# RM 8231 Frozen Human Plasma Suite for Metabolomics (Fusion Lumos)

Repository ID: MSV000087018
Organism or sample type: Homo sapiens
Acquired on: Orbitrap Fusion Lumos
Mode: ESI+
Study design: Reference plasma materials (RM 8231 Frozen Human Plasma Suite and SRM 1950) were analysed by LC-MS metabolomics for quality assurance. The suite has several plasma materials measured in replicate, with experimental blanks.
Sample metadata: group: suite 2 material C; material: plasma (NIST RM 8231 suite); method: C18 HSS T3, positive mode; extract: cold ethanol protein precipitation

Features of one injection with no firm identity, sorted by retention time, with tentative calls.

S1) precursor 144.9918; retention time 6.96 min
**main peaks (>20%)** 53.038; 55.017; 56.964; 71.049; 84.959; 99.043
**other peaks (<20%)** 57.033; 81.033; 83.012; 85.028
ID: Low-mass fragments fit 83.012 C4H3O2+. No confident formula. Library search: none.

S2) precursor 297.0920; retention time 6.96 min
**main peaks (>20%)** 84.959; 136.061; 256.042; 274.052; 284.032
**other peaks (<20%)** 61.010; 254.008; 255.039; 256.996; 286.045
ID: Low-mass fragments fit 136.061 C5H6N5+. Possible markers: 136.061 (protonated adenine). No confident formula. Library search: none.

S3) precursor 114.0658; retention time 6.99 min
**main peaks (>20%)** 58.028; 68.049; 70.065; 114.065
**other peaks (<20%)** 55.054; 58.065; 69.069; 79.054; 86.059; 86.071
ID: Likely formula C4H7N3O ([M+H]+, ion C4H8N3O+).

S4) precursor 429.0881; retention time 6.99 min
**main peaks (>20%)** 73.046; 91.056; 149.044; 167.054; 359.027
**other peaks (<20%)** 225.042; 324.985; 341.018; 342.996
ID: Likely siloxane background ion. Estimated probability 0.95.

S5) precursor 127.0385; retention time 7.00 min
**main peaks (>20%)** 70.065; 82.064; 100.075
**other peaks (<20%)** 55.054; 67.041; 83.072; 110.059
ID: Low-mass fragments fit 55.054 C4H7+. No confident formula. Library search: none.

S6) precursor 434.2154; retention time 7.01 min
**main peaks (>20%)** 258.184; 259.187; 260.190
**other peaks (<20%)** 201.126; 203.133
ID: Ion formula probably C23H32NO7+. Some main peaks are unassigned, so the spectrum may be mixed.

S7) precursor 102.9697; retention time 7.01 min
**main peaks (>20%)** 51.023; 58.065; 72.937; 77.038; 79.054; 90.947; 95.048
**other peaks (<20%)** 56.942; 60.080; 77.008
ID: No confident formula. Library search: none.

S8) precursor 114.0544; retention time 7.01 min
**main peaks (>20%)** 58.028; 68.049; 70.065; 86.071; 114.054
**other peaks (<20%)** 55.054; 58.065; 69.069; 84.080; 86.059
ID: Likely formula C5H7NO2 ([M+H]+, ion C5H8NO2+). Estimated probability 0.88.
Structure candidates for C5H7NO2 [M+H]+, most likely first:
- N-Methylsuccinimide, CN1C(=O)CCC1=O 11%
- prop-2-ynyl N-methylcarbamate, C#CCOC(=O)NC 4%
- other 85%
Peaks:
- 55.054 C4H7+
- 58.028 C2H4NO+
- 58.065 C3H8N+
- 68.049 C4H6N+
- 70.065 C4H8N+
- 86.059 C4H8NO+
- 114.054 precursor

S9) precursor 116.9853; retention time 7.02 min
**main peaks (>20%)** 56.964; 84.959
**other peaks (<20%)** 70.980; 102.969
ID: Likely inorganic or metal-containing ion. Estimated probability 0.80.

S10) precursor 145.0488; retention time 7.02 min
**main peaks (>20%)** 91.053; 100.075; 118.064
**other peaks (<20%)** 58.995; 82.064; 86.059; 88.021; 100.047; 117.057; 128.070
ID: Ion formula probably C6H9O4+. Some main peaks are unassigned, so the spectrum may be mixed.

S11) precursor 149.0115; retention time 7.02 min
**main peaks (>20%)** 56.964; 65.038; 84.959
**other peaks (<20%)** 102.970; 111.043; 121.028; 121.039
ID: Probably not a sample metabolite as such: calcium adduct ion, CaC3H9O4+. A better scan would help confirm this. Estimated probability 0.94.

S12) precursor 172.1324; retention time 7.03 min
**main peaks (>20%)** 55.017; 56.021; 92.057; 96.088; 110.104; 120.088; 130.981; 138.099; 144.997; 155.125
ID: Ion formula probably C9H18NO2+. Some main peaks are unassigned, so the spectrum may be mixed.

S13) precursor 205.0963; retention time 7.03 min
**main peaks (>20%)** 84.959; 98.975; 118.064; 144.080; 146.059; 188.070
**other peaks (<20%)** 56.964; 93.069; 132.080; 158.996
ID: [M+H]+ of C11H12N2O2; best candidate, uncertain: Tryptophan, NC(Cc1c[nH]c2ccccc12)C(=O)O. Estimated probability 0.58.
Structure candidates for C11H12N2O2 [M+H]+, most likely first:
- Tryptophan, NC(Cc1c[nH]c2ccccc12)C(=O)O 58%
- other 42%
Peaks:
- 93.069 C7H9+
- 118.064 C8H8N+
- 132.080 C9H10N+
- 144.080 C10H10N+
- 146.059 C9H8NO+
- 188.070 C11H10NO2+

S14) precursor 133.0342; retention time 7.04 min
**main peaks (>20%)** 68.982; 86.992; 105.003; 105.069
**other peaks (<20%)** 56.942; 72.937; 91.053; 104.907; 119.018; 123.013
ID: Probably not a sample metabolite as such: magnesium adduct ion, MgC3H9O4+. Estimated probability 0.97.

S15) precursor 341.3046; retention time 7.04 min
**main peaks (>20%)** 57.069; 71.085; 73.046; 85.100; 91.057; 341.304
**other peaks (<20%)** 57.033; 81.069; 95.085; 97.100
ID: Composition C21H41O3+; not identified further. Likely class: Glycerolipids. Estimated probability 1.00.
Peaks:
- 57.033 C3H5O+
- 57.069 C4H9+
- 71.085 C5H11+
- 81.069 C6H9+
- 85.100 C6H13+
- 95.085 C7H11+
- 97.100 C7H13+
- 341.304 precursor

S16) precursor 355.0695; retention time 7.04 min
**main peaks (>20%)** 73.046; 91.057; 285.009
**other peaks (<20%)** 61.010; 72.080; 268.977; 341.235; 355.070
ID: Likely siloxane background ion. Estimated probability 0.95.

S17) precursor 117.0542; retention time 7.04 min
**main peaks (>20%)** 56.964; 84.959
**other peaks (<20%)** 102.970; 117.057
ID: Ion formula probably C5H9O3+. This spectrum alone may not be enough to confirm it. Some main peaks are unassigned, so the spectrum may be mixed.

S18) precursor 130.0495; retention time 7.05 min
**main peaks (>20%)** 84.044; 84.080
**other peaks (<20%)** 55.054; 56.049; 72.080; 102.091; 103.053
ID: Likely formula C5H7NO3 ([M+H]+, ion C5H8NO3+). Some main peaks are unassigned, so the spectrum may be mixed.

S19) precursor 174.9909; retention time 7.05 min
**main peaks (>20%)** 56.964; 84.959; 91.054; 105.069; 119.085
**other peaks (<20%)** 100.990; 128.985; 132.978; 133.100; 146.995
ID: Precursor loses CO to 146.995, CH2O2 to 128.985, C2H2O3 to 100.990. No confident formula. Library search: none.

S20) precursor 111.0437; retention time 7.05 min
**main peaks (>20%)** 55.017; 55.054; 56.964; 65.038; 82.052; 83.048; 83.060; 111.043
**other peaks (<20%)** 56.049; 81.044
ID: Likely formula C6H6O2 ([M+H]+, ion C6H7O2+).

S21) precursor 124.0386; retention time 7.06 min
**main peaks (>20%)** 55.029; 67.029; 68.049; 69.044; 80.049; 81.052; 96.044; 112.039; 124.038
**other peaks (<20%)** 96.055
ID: Likely formula C6H5NO2 ([M+H]+, ion C6H6NO2+).

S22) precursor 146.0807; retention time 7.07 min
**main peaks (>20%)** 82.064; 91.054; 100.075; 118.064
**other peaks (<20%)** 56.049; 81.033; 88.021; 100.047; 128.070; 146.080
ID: Ion formula probably C6H12NO3+.

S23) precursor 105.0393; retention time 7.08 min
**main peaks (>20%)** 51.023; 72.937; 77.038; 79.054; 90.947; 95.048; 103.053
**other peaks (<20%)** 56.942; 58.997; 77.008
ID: Precursor loses C2H4 to 77.008, C2H6O to 58.997. No confident formula. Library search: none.

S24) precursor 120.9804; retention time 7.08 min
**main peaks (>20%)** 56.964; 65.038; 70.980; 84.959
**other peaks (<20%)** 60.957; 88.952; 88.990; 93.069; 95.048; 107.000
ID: Probably not a sample metabolite as such: calcium adduct ion, CaCH5O4+. Estimated probability 0.56.

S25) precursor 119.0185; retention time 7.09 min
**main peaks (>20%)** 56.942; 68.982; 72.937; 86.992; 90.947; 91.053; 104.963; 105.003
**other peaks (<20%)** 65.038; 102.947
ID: Likely inorganic or metal-containing ion. Estimated probability 0.80.

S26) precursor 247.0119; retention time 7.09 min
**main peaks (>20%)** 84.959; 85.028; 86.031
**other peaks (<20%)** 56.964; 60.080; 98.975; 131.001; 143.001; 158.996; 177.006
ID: Precursor loses C6H10O5 to 84.959. Low-mass fragments fit 85.028 C4H5O2+. Possible markers: 85.028 (the acylcarnitine marker). No confident formula. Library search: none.

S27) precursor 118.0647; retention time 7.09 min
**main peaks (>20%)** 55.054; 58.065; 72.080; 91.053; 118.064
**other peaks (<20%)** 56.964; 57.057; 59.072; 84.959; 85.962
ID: Ion formula probably C8H8N+.

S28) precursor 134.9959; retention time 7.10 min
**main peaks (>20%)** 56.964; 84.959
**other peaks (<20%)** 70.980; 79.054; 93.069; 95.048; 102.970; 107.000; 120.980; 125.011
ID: Probably not a sample metabolite as such: calcium adduct ion, CaC2H7O4+. Estimated probability 0.78.

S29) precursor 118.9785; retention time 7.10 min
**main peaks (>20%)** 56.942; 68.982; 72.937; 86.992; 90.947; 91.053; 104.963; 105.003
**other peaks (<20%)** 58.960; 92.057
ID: Probably not a sample metabolite as such: iron adduct ion, FeC2H7O2+. Estimated probability 0.97.

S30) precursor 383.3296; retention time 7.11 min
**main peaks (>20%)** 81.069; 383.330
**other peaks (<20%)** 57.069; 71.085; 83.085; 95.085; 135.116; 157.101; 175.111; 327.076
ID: Tentatively 3,5-cholestadien-7-one, CC(C)CCCC(C)C1CCC2C3C(=O)C=C4C=CCCC4(C)C3CCC12C or a related isomer (C27H42O, [M+H]+). Likely class: Steroids and steroid derivatives. Estimated probability 0.51.
Structure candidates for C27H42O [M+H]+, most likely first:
- 3,5-cholestadien-7-one, CC(C)CCCC(C)C1CCC2C3C(=O)C=C4C=CCCC4(C)C3CCC12C 41%
- CC(C)CCCC(C)C1CCC2C3=CC=C4CC(=O)CCC4(C)C3CCC21C 20%
- CC(C)CCCC(C)C1CCC2C3=CC(=O)C4CC=CCC4(C)C3CCC21C 6%
- other 33%
Peaks:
- 57.069 C4H9+
- 71.085 C5H11+
- 81.069 C6H9+
- 83.085 C6H11+
- 95.085 C7H11+
- 135.116 C10H15+
- 157.101 C12H13+
- 175.111 C12H15O+
- 383.330 precursor
